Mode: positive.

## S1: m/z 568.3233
58.0658	74	C3H8N+
59.0737	83
60.0815	90	C3H10N+
71.0736	36
86.0969	368	C5H12N+
98.9846	39
104.1073	455	C5H14NO+
124.9999	215	C2H6O4P+
184.0733	999	C5H15NO4P+
185.0768	54
299.1120	32
312.1205	37
423.2375	55	C23H35O7+ (C3H16NO3P lost)
ID: Tentatively the lipid PC 18:1;O2 (C26H50NO10P, [M+H]+). tR 2.7 min.

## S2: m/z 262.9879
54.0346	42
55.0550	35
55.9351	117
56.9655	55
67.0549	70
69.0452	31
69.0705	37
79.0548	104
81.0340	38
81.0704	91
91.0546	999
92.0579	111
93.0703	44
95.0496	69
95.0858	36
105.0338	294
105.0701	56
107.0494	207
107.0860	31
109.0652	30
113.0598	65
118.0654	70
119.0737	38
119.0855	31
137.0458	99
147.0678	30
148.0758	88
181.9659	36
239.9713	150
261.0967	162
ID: Low-mass fragments fit 95.0496 C6H7O+, 79.0548 C6H7+. tR 2.4 min.

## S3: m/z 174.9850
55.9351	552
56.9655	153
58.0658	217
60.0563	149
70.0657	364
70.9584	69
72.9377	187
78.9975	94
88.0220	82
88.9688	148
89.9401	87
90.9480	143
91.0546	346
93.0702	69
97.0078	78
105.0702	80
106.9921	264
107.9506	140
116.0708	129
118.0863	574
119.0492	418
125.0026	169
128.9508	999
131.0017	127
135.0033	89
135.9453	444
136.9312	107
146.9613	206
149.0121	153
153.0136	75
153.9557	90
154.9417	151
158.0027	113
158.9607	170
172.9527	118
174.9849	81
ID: Not annotated. tR 1.2 min.

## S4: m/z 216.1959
55.0550	590	C4H7+ (C8H19NO2 lost)
56.9655	306
57.0705	304	C4H9+ (C8H17NO2 lost)
67.0549	450	C5H7+ (C7H19NO2 lost)
69.0705	660	C5H9+ (C7H17NO2 lost)
71.0498	169	C4H7O+ (C8H19NO lost)
72.0814	232
79.0548	266	C6H7+ (C6H19NO2 lost)
81.0341	180	C5H5O+ (C7H21NO lost)
81.0703	601	C6H9+ (C6H17NO2 lost)
83.0497	303	C5H7O+ (C7H19NO lost)
83.0860	539	C6H11+ (C6H15NO2 lost)
91.0546	461	C7H7+ (C5H19NO2 lost)
93.0703	423	C7H9+ (C5H17NO2 lost)
95.0859	684	C7H11+ (C5H15NO2 lost)
97.0652	241	C6H9O+ (C6H17NO lost)
97.1016	265	C7H13+ (C5H13NO2 lost)
105.0702	418	C8H9+ (C4H17NO2 lost)
107.0859	339	C8H11+ (C4H15NO2 lost)
109.1017	255	C8H13+ (C4H13NO2 lost)
111.0442	241
117.0701	260
119.0853	200
121.1012	255	C9H13+ (C3H13NO2 lost)
129.0702	255
131.0860	225
133.1013	214
143.0856	247
145.1007	168
155.0701	312
157.1012	183
163.1482	489	C12H19+ (2 H2O + NH3 lost)
173.0808	223
181.1590	280	C12H21O+ (H2O + NH3 lost)
198.1850	238	C12H24NO+ (H2O lost)
199.0450	999
ID: Composition C12H26NO2+; not identified further. tR 2.5 min.

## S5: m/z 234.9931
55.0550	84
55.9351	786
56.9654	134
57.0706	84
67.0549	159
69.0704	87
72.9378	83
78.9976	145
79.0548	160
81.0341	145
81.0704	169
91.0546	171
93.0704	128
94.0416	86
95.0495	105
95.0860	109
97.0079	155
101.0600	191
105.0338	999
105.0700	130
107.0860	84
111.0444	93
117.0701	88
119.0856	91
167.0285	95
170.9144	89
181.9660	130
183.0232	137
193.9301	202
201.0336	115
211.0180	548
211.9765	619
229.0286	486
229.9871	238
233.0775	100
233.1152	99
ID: Low-mass fragments fit 81.0341 C5H5O+, 79.0548 C6H7+, 67.0549 C5H7+. tR 2.3 min.

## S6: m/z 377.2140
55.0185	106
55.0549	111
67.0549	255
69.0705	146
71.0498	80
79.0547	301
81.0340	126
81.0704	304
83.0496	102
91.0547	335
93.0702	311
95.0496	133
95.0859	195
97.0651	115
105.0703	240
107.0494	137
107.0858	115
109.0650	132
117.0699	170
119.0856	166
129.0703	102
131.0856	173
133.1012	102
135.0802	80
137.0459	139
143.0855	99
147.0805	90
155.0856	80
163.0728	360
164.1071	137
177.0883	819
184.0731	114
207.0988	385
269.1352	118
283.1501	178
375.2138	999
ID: Low-mass fragments fit 155.0856 C12H11+, 143.0855 C11H11+, 137.0459 C5H5N4O+, 133.1012 C10H13+, 131.0856 C10H11+, 129.0703 C10H9+, 119.0856 C9H11+, 117.0699 C9H9+, 109.0650 C7H9O+, 107.0858 C8H11+, 107.0494 C7H7O+, 105.0703 C8H9+, 97.0651 C6H9O+, 95.0859 C7H11+, 95.0496 C6H7O+, 93.0702 C7H9+, 91.0547 C7H7+, 83.0496 C5H7O+, 81.0704 C6H9+, 81.0340 C5H5O+, 79.0547 C6H7+, 71.0498 C4H7O+, 69.0705 C5H9+, 67.0549 C5H7+, 55.0549 C4H7+, 55.0185 C3H3O+. Possible markers: 91.0547 (benzyl or tropylium). tR 2.5 min.

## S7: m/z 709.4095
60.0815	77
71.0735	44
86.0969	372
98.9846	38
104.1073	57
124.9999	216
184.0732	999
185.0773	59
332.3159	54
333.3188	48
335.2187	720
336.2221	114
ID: Low-mass fragments fit 104.1073 C5H14NO+, 86.0969 C5H12N+, 60.0815 C3H10N+. tR 2.8 min.

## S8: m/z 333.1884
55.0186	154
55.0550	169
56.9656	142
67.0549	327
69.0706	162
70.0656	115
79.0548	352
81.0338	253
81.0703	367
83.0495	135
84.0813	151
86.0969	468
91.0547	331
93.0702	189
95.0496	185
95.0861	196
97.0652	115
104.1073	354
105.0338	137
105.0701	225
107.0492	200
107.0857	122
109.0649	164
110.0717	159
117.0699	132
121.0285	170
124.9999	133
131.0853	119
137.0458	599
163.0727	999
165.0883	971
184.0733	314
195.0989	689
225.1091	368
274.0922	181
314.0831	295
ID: Low-mass fragments fit 131.0853 C10H11+, 117.0699 C9H9+, 110.0717 C5H8N3+, 109.0649 C7H9O+, 107.0857 C8H11+, 107.0492 C7H7O+, 105.0701 C8H9+, 104.1073 C5H14NO+, 97.0652 C6H9O+, 95.0861 C7H11+, 95.0496 C6H7O+, 93.0702 C7H9+, 91.0547 C7H7+, 86.0969 C5H12N+, 84.0813 C5H10N+, 83.0495 C5H7O+, 81.0703 C6H9+, 81.0338 C5H5O+, 79.0548 C6H7+, 70.0656 C4H8N+, 69.0706 C5H9+, 67.0549 C5H7+, 55.0550 C4H7+, 55.0186 C3H3O+. Possible markers: 110.0717 (histidine immonium), 104.1073 (choline), 91.0547 (benzyl or tropylium). tR 2.3 min.

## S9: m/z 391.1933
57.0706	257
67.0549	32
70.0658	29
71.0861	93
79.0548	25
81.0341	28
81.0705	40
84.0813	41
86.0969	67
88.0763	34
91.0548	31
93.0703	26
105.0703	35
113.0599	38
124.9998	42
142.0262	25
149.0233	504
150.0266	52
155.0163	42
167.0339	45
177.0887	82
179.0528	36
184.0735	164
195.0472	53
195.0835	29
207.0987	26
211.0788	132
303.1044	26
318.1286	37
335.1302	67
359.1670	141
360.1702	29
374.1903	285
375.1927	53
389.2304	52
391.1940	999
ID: Low-mass fragments fit 113.0599 C6H9O2+, 105.0703 C8H9+, 93.0703 C7H9+, 91.0548 C7H7+, 88.0763 C4H10NO+, 86.0969 C5H12N+, 84.0813 C5H10N+, 81.0705 C6H9+, 81.0341 C5H5O+, 71.0861 C5H11+, 70.0658 C4H8N+, 67.0549 C5H7+, 57.0706 C4H9+. tR 2.7 min.

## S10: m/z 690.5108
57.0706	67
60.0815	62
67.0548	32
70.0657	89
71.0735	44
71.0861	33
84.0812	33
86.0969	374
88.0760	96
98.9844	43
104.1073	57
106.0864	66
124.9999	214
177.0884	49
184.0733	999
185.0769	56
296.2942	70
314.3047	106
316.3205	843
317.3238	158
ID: Low-mass fragments fit 106.0864 C4H12NO2+, 104.1073 C5H14NO+, 88.0760 C4H10NO+, 86.0969 C5H12N+, 70.0657 C4H8N+, 60.0815 C3H10N+, 57.0706 C4H9+. tR 2.8 min.

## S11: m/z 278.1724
55.0550	32	C4H7+
57.0707	26	C4H9+
67.0549	86	C5H7+
69.0705	28	C5H9+
70.0050	15
71.0862	29	C5H11+
79.0548	75	C6H7+ (C8H18NNaO3 lost)
81.0704	96	C6H9+ (C8H16NNaO3 lost)
83.0860	21	C6H11+ (C8H14NNaO3 lost)
91.0546	47	C7H7+ (C7H18NNaO3 lost)
93.0703	89	C7H9+ (C7H16NNaO3 lost)
95.0492	15	C6H7O+ (C8H18NNaO2 lost)
95.0859	66	C7H11+ (C7H14NNaO3 lost)
99.0807	23	C6H11O+ (C8H14NNaO2 lost)
105.0702	41	C8H9+ (C6H16NNaO3 lost)
107.0857	59	C8H11+ (C6H14NNaO3 lost)
109.0648	13	C7H9O+ (C7H16NNaO2 lost)
109.1015	28	C8H13+ (C6H12NNaO3 lost)
117.0700	8	C9H9+ (C5H16NNaO3 lost)
119.0857	25	C9H11+ (C5H14NNaO3 lost)
121.1012	32	C9H13+ (C5H12NNaO3 lost)
123.0807	8	C8H11O+ (C6H14NNaO2 lost)
123.1174	11	C9H15+ (C5H10NNaO3 lost)
131.0854	8	C10H11+ (C4H14NNaO3 lost)
133.1010	25	C10H13+ (C4H12NNaO3 lost)
135.1168	43	C10H15+ (C4H10NNaO3 lost)
145.1014	12	C11H13+ (C3H12NNaO3 lost)
147.1168	19	C11H15+ (C3H10NNaO3 lost)
149.0232	27
149.1325	31	C11H17+ (C3H8NNaO3 lost)
151.1115	15	C10H15O+ (C4H10NNaO2 lost)
161.1324	13	C12H17+ (C2H8NNaO3 lost)
163.1118	25	C11H15O+ (C3H10NNaO2 lost)
166.0475	16	C6H9NNaO3+ (C8H16 lost)
259.2050	22
278.1723	999	C14H25NNaO3+ precursor
ID: Best ion formula, uncertain: C14H25NNaO3+. Another ion of the same compound would help confirm this. tR 2.7 min.

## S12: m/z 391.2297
69.0453	37
149.0232	145	C8H5O3+
177.0882	999
178.0923	70
207.0987	378
283.1507	322
284.1535	38
ID: Likely Hexa(methoxymethyl)melamine, COCN(COC)c1nc(N(COC)COC)nc(N(COC)COC)n1 (C15H30N6O6, [M+H]+). Likely class: Organonitrogen compounds. tR 2.5 min.
Chance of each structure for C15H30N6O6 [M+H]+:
- 77% Hexa(methoxymethyl)melamine, COCN(COC)c1nc(N(COC)COC)nc(N(COC)COC)n1
- 23% something else

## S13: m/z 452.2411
55.0186	34
55.0550	44	C4H7+
60.0815	135	C3H10N+
67.0549	101	C5H7+
69.0706	37
70.0657	71	C4H8N+
71.0737	35
79.0547	85	C6H7+
81.0341	51	C5H5O+
81.0704	121	C6H9+
84.0813	63	C5H10N+
85.0288	41	C4H5O2+
86.0969	529	C5H12N+
89.0601	36
91.0547	65	C7H7+
93.0702	58	C7H9+
95.0860	39
97.0651	30
98.9847	36
104.1073	739	C5H14NO+
105.0703	44	C8H9+
105.1107	44
107.0494	40	C7H7O+
109.0650	34
110.0716	49
125.0000	236	C2H6O4P+
126.0222	35
137.0458	38
168.0325	136
184.0733	999	C5H15NO4P+
185.0770	52
434.2263	44
436.2357	38
452.2394	334	C20H39NO8P+ precursor
ID: Ion C20H39NO8P+, likely [M+H]+ of C20H38NO8P; structure open. Likely class: Glycerophospholipids. tR 2.4 min.

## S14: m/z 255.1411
55.0549	172	C4H7+
57.0706	351	C4H9+ (C10H14O2S lost)
67.0548	220	C5H7+ (C9H16O2S lost)
69.0705	236	C5H9+ (C9H14O2S lost)
71.0497	72	C4H7O+ (C10H16OS lost)
71.0862	123	C5H11+ (C9H12O2S lost)
79.0547	155	C6H7+ (C8H16O2S lost)
81.0703	303	C6H9+ (C8H14O2S lost)
83.0861	164	C6H11+ (C8H12O2S lost)
91.0546	112	C7H7+ (C7H16O2S lost)
93.0703	178	C7H9+ (C7H14O2S lost)
95.0496	72	C6H7O+ (C8H16OS lost)
95.0859	285	C7H11+ (C7H12O2S lost)
97.0653	82	C6H9O+ (C8H14OS lost)
97.1014	115	C7H13+ (C7H10O2S lost)
100.1123	74
105.0702	99	C8H9+ (C6H14O2S lost)
107.0858	135	C8H11+ (C6H12O2S lost)
109.0651	68	C7H9O+ (C7H14OS lost)
109.1014	136	C8H13+ (C6H10O2S lost)
119.0858	103	C9H11+ (C5H12O2S lost)
121.1013	101	C9H13+ (C5H10O2S lost)
131.0852	76	C10H11+ (C4H12O2S lost)
133.1010	138	C10H13+ (C4H10O2S lost)
135.1165	79	C10H15+ (C4H8O2S lost)
139.0212	376	C7H7OS+ (C7H16O lost)
149.1324	70	C11H17+ (C3H6O2S lost)
153.0367	123	C8H9OS+ (C6H14O lost)
162.1044	66	C11H14O+•
195.0838	465	C11H15OS+ (C3H8O lost)
195.1375	138	C12H19O2+ (C2H4S lost)
213.0945	164	C11H17O2S+ (C3H6 lost)
237.1474	76
237.1848	73
239.1645	70
255.1406	999	C14H23O2S+ precursor
ID: Best ion formula, uncertain: C14H23O2S+. tR 2.6 min.

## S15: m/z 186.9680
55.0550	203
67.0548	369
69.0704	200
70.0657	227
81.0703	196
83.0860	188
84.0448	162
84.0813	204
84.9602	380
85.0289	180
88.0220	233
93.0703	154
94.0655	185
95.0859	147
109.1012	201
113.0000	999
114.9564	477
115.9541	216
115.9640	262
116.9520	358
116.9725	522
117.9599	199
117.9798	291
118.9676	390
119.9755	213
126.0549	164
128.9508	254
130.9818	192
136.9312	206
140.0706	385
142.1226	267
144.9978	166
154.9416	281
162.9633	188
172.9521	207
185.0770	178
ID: Likely inorganic or metal-containing ion. tR 0.4 min.

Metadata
Source: Mus musculus
MS platform: Q Exactive
Method: C8 column, positive mode, Q Exactive
Extract: methanol-water (1:1)
Latitude and longitude as deposited: 35.19 N, 97.44 W
Material: heart slices
Data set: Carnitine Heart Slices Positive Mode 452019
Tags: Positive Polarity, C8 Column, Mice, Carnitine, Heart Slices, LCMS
